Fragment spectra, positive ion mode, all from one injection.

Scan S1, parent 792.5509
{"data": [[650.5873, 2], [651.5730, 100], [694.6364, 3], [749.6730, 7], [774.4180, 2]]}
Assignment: Composition C45H79NO8P+; not identified further. Class: Glycerophospholipids. This scan alone may not settle the call. tR 80.9 min.
Peak assignments: 651.5730 C44H75O3+

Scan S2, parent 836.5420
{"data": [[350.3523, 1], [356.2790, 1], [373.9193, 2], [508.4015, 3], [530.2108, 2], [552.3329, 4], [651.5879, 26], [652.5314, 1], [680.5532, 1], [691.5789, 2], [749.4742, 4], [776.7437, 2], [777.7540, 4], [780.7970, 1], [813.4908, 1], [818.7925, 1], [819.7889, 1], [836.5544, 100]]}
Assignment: Best ion formula, uncertain: C46H79NO10P+. This scan alone may not settle the call. tR 81.0 min.

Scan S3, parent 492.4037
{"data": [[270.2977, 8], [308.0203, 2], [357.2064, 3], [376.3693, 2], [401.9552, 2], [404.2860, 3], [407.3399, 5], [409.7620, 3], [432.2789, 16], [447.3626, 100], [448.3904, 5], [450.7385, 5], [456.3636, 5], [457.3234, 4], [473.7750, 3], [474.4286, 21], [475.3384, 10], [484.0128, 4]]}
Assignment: Best ion formula, uncertain: C30H54NO4+. This scan alone may not settle the call. Much of the strong signal is not assigned to this ion. tR 81.4 min.

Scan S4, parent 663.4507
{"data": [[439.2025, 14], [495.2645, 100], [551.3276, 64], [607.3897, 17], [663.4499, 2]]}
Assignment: Likely Tris(2,4-di-tert-butylphenyl)phosphate, CC(C)(C)c1ccc(OP(=O)(Oc2ccc(C(C)(C)C)cc2C(C)(C)C)Oc2ccc(C(C)(C)C)cc2C(C)(C)C)c(C(C)(C)C)c1 (C42H63O4P, [M+H]+). Class: Organic phosphoric acids and derivatives. tR 81.2 min.
Peak assignments: 663.4499 C42H64O4P+ (precursor) | 607.3897 C38H56O4P+ (loss of C4H8) | 551.3276 C34H48O4P+ | 495.2645 C30H40O4P+ | 439.2025 C26H32O4P+
Ranked candidates for C42H63O4P [M+H]+: Tris(2,4-di-tert-butylphenyl)phosphate, CC(C)(C)c1ccc(OP(=O)(Oc2ccc(C(C)(C)C)cc2C(C)(C)C)Oc2ccc(C(C)(C)C)cc2C(C)(C)C)c(C(C)(C)C)c1: 0.80 | tris(3,5-ditert-butylphenyl) phosphate, CC(C)(C)c1cc(OP(=O)(Oc2cc(C(C)(C)C)cc(C(C)(C)C)c2)Oc2cc(C(C)(C)C)cc(C(C)(C)C)c2)cc(C(C)(C)C)c1: 0.04 | other: 0.16

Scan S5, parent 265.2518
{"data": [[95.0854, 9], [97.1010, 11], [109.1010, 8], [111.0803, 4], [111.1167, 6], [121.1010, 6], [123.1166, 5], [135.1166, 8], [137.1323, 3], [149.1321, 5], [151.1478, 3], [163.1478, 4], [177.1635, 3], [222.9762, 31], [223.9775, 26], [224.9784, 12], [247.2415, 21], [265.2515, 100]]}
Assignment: Composition C18H33O+; not identified further. Class: Fatty Acyls. tR 81.0 min.
Peak assignments: 265.2515 C18H33O+ (precursor) | 247.2415 C18H31+ (loss of H2O) | 177.1635 C13H21+ (loss of C5H12O) | 163.1478 C12H19+ | 151.1478 C11H19+ | 149.1321 C11H17+ | 137.1323 C10H17+ | 135.1166 C10H15+ | 123.1166 C9H15+ | 121.1010 C9H13+ | 111.1167 C8H15+ | 111.0803 C7H11O+ | 109.1010 C8H13+ | 97.1010 C7H13+ | 95.0854 C7H11+

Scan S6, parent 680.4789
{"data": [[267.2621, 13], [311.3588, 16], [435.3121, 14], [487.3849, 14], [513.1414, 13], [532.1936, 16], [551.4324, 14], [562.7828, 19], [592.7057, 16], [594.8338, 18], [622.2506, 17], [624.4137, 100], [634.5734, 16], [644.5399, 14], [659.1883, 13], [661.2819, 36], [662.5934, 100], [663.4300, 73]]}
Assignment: Best ion formula, uncertain: C42H67NO4P+. Another ion of the same compound would help confirm this. tR 81.1 min.

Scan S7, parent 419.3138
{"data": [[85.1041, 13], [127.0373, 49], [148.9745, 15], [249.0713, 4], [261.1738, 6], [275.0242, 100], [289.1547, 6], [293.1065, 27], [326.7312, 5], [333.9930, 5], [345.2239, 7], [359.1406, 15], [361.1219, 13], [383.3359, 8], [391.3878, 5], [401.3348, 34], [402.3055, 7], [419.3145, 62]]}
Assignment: Best ion formula, uncertain: C26H43O4+. This scan alone may not settle the call. Much of the strong signal is not assigned to this ion. tR 80.8 min.

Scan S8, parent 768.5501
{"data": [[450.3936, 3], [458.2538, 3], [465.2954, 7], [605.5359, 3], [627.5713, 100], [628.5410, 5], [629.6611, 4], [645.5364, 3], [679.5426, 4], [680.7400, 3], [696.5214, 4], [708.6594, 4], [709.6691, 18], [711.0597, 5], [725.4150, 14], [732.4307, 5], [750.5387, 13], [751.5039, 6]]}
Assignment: Best ion formula, uncertain: C43H79NO8P+. tR 81.3 min.
Peak assignments: 750.5387 C43H77NO7P+ (loss of H2O) | 628.5410 C37H75NO4P+ | 627.5713 C42H75O3+ | 465.2954 C23H46O7P+

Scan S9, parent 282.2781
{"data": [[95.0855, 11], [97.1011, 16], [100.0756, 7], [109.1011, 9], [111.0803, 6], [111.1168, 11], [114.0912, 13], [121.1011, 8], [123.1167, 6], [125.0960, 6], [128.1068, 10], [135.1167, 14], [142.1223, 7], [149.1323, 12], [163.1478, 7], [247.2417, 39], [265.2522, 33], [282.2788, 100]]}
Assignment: Tentatively the lipid FA 18:1 amide (C18H35NO, [M+H]+). tR 80.8 min.
Peak assignments: 282.2788 C18H36NO+ (precursor) | 265.2522 C18H33O+ (loss of NH3) | 247.2417 C18H31+ (loss of H2O + NH3) | 149.1323 C11H17+ | 142.1223 C8H16NO+ | 135.1167 C10H15+ | 128.1068 C7H14NO+ | 125.0960 C8H13O+ | 123.1167 C9H15+ | 121.1011 C9H13+ | 114.0912 C6H12NO+ | 111.1168 C8H15+ | 111.0803 C7H11O+ | 109.1011 C8H13+ | 100.0756 C5H10NO+ | 97.1011 C7H13+ | 95.0855 C7H11+

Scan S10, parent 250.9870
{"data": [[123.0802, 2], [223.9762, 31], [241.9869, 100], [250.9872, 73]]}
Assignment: Reads as inorganic or metal-containing ion. tR 81.0 min.

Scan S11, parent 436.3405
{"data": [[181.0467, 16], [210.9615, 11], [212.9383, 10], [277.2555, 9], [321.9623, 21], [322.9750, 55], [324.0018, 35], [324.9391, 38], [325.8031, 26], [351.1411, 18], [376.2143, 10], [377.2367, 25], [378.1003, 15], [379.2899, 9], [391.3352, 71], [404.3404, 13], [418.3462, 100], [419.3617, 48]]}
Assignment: Best ion formula, uncertain: C26H46NO4+. Much of the strong signal is not assigned to this ion. tR 80.9 min.

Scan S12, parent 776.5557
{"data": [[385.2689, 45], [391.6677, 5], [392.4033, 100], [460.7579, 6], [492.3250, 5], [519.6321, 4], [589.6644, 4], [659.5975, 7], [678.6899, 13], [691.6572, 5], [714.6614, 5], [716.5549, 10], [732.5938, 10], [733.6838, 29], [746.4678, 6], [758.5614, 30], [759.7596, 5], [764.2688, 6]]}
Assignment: Best ion formula, uncertain: C45H79NO7P+. tR 80.8 min.

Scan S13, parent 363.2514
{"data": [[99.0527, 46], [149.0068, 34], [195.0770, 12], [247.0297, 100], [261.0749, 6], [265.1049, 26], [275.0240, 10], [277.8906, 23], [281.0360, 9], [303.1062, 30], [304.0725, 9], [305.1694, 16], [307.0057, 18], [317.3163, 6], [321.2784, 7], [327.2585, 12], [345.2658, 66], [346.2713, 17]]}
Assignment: Best ion formula, uncertain: C22H35O4+. This scan alone may not settle the call. Much of the strong signal is not assigned to this ion. tR 81.2 min.

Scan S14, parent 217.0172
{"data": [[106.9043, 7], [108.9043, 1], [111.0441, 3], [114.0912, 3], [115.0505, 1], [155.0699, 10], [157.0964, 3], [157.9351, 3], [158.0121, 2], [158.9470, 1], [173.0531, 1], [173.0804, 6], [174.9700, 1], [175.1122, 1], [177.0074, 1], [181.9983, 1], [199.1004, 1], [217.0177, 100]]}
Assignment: Losses from the precursor: C3H6 to 174.9700. By mass alone: 111.0441 C6H7O2+. No formula scored well. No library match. tR 80.8 min.

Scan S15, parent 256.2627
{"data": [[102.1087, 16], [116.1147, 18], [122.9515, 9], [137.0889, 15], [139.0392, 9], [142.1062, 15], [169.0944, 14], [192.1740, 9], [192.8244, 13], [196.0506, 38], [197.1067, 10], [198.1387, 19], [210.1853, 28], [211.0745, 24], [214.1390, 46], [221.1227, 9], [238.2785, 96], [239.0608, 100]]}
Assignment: Best ion formula, uncertain: C16H34NO+. This scan alone may not settle the call. tR 81.4 min.

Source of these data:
Source: Mus musculus
MS platform: LTQ Orbitrap Velos
Strain: C57BL/6J
Method: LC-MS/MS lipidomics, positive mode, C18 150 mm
Extract: MPLEx chloroform/methanol, lipid phase
Material: brain cortex
Treatment: mock (PBS)
Time: 4 days
Study: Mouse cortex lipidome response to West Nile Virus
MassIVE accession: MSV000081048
